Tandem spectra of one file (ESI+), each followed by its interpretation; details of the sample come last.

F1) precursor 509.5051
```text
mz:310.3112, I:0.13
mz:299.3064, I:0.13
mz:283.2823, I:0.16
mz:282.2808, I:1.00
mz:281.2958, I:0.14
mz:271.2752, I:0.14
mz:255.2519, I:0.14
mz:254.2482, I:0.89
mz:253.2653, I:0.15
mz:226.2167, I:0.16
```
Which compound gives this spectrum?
Tentatively N-[2-(tetradecanoylamino)ethyl]hexadecanamide, CCCCCCCCCCCCCCCC(=O)NCCNC(=O)CCCCCCCCCCCCC or a related isomer (C32H64N2O2, [M+H]+). Likely class: Fatty Acyls. (p = 0.50). tR 643 s.
Candidates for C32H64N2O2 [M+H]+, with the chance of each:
50% N-[2-(tetradecanoylamino)ethyl]hexadecanamide, CCCCCCCCCCCCCCCC(=O)NCCNC(=O)CCCCCCCCCCCCC
50% not listed
Peak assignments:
310.3112 C20H40NO+
299.3064 C18H39N2O+
282.2808 C18H36NO+
281.2958 C18H37N2+
271.2752 C16H35N2O+
254.2482 C16H32NO+
253.2653 C16H33N2+
226.2167 C14H28NO+

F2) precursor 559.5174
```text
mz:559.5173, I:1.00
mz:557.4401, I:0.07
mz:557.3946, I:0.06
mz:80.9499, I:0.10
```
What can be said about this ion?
Likely inorganic or metal-containing ion. This scan alone may not settle the call. (p = 0.78). tR 688 s.

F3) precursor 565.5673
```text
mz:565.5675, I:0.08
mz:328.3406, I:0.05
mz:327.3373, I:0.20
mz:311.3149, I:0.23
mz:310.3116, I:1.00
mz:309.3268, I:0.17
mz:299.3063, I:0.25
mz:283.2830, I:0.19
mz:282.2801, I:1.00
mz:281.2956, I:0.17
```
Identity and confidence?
Likely N-[2-(hexadecanoylamino)ethyl]octadecanamide, CCCCCCCCCCCCCCCCCC(=O)NCCNC(=O)CCCCCCCCCCCCCCC or a close isomer (C36H72N2O2, [M+H]+). Likely class: Fatty Acyls. (p = 0.73). tR 604 s.
Candidates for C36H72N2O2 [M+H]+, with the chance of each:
73% N-[2-(hexadecanoylamino)ethyl]octadecanamide, CCCCCCCCCCCCCCCCCC(=O)NCCNC(=O)CCCCCCCCCCCCCCC
27% not listed
Peak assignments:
565.5675 precursor
327.3373 C20H43N2O+
310.3116 C20H40NO+
309.3268 C20H41N2+
299.3063 C18H39N2O+
282.2801 C18H36NO+
281.2956 C18H37N2+

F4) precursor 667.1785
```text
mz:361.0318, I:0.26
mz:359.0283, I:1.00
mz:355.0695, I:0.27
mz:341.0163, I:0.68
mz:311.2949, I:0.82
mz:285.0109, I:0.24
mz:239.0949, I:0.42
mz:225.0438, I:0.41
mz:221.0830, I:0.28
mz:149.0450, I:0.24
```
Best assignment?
Likely siloxane background ion. (p = 0.95). tR 573 s.

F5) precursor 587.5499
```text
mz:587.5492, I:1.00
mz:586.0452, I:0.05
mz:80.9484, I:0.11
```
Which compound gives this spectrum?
Likely inorganic or metal-containing ion. This scan alone may not settle the call. (p = 0.78). tR 686 s.

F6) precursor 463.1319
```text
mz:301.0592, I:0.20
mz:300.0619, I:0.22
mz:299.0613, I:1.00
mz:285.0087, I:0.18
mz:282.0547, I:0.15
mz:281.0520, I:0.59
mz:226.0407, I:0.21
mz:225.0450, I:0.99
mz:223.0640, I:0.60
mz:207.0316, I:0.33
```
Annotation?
No formula scored well. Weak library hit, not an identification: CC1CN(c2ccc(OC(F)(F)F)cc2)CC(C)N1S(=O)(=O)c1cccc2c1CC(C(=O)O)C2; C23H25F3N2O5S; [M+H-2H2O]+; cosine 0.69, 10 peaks. tR 471 s.

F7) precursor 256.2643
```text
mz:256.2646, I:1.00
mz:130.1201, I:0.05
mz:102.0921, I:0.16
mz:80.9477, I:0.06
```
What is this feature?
Ion C16H34NO+, likely [M+H]+ of C16H33NO; structure open. (p = 0.79). tR 476 s.
Candidates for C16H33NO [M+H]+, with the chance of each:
40% N-(9-methyldecyl)pentanamide, CCCCC(=O)NCCCCCCCCC(C)C
21% N-undecylpentanamide, CCCCCCCCCCCNC(=O)CCCC
6% Palmitamide, CCCCCCCCCCCCCCCC(N)=O
33% not listed
Peak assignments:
256.2646 precursor
102.0921 C5H12NO+

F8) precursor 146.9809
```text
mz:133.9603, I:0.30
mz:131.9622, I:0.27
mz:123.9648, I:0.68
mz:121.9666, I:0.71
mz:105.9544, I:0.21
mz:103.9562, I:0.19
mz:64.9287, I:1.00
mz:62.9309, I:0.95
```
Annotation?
Likely inorganic or metal-containing ion. (p = 0.80). tR 730 s.

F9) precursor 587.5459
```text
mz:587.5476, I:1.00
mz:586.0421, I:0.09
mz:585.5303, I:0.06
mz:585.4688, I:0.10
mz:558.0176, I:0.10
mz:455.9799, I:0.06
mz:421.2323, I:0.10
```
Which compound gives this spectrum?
Best ion formula, uncertain: C36H72N2NaO2+. Another ion of the same compound would help confirm this. tR 649 s.

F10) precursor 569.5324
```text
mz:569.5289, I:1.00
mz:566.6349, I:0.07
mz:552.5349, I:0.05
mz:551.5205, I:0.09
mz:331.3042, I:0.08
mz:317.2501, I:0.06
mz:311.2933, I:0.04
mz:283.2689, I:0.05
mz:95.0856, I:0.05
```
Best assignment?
Likely inorganic or metal-containing ion. This scan alone may not settle the call. (p = 0.78). tR 510 s.

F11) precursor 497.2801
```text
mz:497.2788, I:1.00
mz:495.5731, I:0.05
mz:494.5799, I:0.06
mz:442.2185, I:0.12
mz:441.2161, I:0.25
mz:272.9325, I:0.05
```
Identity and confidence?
The ion is C28H43NaO4P+. Another ion of the same compound would help confirm this. tR 509 s.

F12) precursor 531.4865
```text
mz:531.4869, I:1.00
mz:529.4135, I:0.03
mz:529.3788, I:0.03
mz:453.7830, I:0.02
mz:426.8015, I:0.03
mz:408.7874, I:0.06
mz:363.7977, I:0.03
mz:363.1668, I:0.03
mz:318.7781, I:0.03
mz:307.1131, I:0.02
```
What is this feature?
The ion is C32H64N2NaO2+. Another ion of the same compound would help confirm this. tR 645 s.

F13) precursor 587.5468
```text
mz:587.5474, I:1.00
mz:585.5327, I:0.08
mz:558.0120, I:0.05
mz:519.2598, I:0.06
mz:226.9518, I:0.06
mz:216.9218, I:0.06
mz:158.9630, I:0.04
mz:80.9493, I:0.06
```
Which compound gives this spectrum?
Likely inorganic or metal-containing ion. (p = 0.65). tR 721 s.

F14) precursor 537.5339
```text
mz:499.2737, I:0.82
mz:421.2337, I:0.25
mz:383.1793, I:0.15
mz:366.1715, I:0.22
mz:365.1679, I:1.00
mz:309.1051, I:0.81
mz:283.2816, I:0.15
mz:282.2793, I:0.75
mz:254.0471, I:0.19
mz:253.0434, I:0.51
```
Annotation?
The ion is C34H69N2O2+. Some main peaks are unassigned, so the spectrum may be mixed. tR 588 s.

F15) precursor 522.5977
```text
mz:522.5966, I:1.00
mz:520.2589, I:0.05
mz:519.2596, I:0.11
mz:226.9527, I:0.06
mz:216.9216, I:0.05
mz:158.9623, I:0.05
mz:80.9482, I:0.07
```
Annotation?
Likely inorganic or metal-containing ion. (p = 0.80). tR 712 s.

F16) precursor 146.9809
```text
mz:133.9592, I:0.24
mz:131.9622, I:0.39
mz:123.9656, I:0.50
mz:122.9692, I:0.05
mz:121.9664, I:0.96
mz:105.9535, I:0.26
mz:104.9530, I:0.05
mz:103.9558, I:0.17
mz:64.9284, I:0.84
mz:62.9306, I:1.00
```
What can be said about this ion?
Likely inorganic or metal-containing ion. (p = 0.80). tR 678 s.

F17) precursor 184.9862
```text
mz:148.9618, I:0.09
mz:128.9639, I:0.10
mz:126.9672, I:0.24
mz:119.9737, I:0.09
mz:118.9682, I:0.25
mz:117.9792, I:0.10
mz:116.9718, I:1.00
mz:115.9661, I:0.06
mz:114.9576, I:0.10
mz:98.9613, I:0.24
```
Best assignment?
Likely inorganic or metal-containing ion. (p = 0.80). tR 676 s.

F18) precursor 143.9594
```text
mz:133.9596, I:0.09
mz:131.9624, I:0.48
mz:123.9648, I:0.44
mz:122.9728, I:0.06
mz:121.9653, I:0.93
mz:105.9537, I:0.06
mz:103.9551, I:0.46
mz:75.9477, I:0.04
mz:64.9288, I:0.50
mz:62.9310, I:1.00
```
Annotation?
Likely inorganic or metal-containing ion. (p = 0.80). tR 693 s.

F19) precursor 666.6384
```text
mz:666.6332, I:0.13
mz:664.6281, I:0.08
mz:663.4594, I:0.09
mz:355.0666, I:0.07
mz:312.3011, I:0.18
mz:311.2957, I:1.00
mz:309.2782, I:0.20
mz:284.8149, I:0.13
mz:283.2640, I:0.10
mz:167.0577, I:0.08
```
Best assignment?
Best ion formula, uncertain: C42H84NO4+. (p = 0.64). tR 576 s.
Candidates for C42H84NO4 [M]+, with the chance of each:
30% dimethylbis[2-(octadecanoyloxy)ethyl]azanium, CCCCCCCCCCCCCCCCCC(=O)OCC[N+](C)(C)CCOC(=O)CCCCCCCCCCCCCCCCC
70% not listed
Peak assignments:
311.2957 C20H39O2+
309.2782 C20H37O2+
283.2640 C18H35O2+

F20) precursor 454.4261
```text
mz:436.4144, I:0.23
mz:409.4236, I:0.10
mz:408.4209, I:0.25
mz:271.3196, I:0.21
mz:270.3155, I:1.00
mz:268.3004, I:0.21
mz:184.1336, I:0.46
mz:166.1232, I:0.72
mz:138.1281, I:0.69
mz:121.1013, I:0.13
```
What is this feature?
Tentatively 10-(octadecylamino)-10-oxodecanoic acid, CCCCCCCCCCCCCCCCCCNC(=O)CCCCCCCCC(=O)O or a related isomer (C28H55NO3, [M+H]+). Likely class: Fatty Acyls. (p = 0.69). tR 556 s.
Candidates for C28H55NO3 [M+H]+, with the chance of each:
69% 10-(octadecylamino)-10-oxodecanoic acid, CCCCCCCCCCCCCCCCCCNC(=O)CCCCCCCCC(=O)O
31% not listed
Peak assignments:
436.4144 C28H54NO2+
408.4209 C27H54NO+
270.3155 C18H40N+
268.3004 C18H38N+
184.1336 C10H18NO2+
166.1232 C10H16NO+
138.1281 C9H16N+
121.1013 C9H13+

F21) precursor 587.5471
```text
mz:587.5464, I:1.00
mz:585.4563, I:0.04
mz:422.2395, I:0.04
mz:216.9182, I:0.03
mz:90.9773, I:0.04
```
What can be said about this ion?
Likely inorganic or metal-containing ion. This scan alone may not settle the call. (p = 0.73). tR 688 s.

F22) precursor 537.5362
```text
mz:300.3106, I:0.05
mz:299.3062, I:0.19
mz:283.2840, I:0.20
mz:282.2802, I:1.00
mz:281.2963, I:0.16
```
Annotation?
Tentatively N-[2-(hexadecanoylamino)ethyl]hexadecanamide, CCCCCCCCCCCCCCCC(=O)NCCNC(=O)CCCCCCCCCCCCCCC or a related isomer (C34H68N2O2, [M+H]+). Likely class: Fatty Acyls. (p = 0.68). tR 696 s.
Candidates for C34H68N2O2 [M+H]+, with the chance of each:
68% N-[2-(hexadecanoylamino)ethyl]hexadecanamide, CCCCCCCCCCCCCCCC(=O)NCCNC(=O)CCCCCCCCCCCCCCC
32% not listed
Peak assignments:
299.3062 C18H39N2O+
282.2802 C18H36NO+
281.2963 C18H37N2+

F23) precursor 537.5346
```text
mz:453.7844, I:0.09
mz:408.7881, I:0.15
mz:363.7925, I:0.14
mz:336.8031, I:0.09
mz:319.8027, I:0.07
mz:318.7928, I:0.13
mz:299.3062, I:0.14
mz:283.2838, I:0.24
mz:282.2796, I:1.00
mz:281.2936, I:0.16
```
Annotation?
Tentatively N-[2-(hexadecanoylamino)ethyl]hexadecanamide, CCCCCCCCCCCCCCCC(=O)NCCNC(=O)CCCCCCCCCCCCCCC or a related isomer (C34H68N2O2, [M+H]+). Likely class: Fatty Acyls. (p = 0.65). tR 637 s.
Candidates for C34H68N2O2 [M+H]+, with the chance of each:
65% N-[2-(hexadecanoylamino)ethyl]hexadecanamide, CCCCCCCCCCCCCCCC(=O)NCCNC(=O)CCCCCCCCCCCCCCC
35% not listed
Peak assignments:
299.3062 C18H39N2O+
282.2796 C18H36NO+

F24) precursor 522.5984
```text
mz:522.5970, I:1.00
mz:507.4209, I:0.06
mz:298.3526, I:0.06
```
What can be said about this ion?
The ion is C36H76N+. This scan alone may not settle the call. tR 568 s.

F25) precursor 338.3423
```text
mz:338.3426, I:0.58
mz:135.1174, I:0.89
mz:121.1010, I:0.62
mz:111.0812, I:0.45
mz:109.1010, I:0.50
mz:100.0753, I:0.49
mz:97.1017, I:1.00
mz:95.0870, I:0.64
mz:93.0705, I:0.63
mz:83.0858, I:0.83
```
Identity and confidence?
Ion C22H44NO+, likely [M+H]+ of C22H43NO; structure open. Likely class: Fatty Acyls. (p = 0.96). tR 558 s.
Peak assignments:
338.3426 precursor
135.1174 C10H15+
121.1010 C9H13+
111.0812 C7H11O+
109.1010 C8H13+
100.0753 C5H10NO+
97.1017 C7H13+
93.0705 C7H9+
83.0858 C6H11+

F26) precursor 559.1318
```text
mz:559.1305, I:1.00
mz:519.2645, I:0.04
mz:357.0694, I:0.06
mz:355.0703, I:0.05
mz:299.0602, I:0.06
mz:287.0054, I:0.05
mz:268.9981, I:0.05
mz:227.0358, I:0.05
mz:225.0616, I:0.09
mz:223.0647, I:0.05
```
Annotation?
Likely siloxane background ion. This scan alone may not settle the call. (p = 0.93). tR 510 s.

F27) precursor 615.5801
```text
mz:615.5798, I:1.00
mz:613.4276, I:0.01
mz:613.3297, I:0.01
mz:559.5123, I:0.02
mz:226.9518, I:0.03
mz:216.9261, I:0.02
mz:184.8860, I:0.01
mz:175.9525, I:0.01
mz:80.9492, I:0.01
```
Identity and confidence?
The ion is C38H76N2NaO2+. Another ion of the same compound would help confirm this. tR 724 s.

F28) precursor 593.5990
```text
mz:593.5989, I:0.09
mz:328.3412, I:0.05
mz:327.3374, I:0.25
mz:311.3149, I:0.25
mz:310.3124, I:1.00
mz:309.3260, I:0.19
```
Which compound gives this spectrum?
Likely CCCCCCCCCCCCCCCCCC(=O)NCCNC(=O)CCCCCCCCCCCCCCCCC or a close isomer (C38H76N2O2, [M+H]+). Likely class: Fatty Acyls. (p = 0.75). tR 725 s.
Candidates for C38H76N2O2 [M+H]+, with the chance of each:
75% CCCCCCCCCCCCCCCCCC(=O)NCCNC(=O)CCCCCCCCCCCCCCCCC
25% not listed
Peak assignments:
593.5989 precursor
327.3374 C20H43N2O+
310.3124 C20H40NO+
309.3260 C20H41N2+

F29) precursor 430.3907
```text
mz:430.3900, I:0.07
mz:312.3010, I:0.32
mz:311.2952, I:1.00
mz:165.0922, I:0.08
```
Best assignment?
The ion is C25H52NO4+. This scan alone may not settle the call. (p = 0.93). tR 448 s.
Peak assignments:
430.3900 precursor
311.2952 C20H39O2+
165.0922 C10H13O2+

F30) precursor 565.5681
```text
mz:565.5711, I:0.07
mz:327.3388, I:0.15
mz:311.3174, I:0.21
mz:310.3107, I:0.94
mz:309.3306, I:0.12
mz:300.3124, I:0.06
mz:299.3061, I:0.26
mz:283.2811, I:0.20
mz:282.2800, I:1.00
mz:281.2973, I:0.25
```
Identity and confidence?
Likely N-[2-(hexadecanoylamino)ethyl]octadecanamide, CCCCCCCCCCCCCCCCCC(=O)NCCNC(=O)CCCCCCCCCCCCCCC or a close isomer (C36H72N2O2, [M+H]+). Likely class: Fatty Acyls. (p = 0.73). tR 635 s.
Candidates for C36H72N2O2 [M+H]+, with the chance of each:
73% N-[2-(hexadecanoylamino)ethyl]octadecanamide, CCCCCCCCCCCCCCCCCC(=O)NCCNC(=O)CCCCCCCCCCCCCCC
27% not listed
Peak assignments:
565.5711 precursor
327.3388 C20H43N2O+
310.3107 C20H40NO+
299.3061 C18H39N2O+
282.2800 C18H36NO+
281.2973 C18H37N2+

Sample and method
Organism or sample type: Acinonyx jubatus
Instrument: maXis
Preparation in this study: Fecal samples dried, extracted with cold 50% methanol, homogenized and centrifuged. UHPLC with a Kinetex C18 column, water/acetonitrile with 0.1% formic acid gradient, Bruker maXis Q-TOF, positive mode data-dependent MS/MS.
Sample metadata: material: feces; method: C18 UHPLC, maXis Q-TOF, positive mode; extract: 50% methanol; treatment: beef-only diet
Dataset: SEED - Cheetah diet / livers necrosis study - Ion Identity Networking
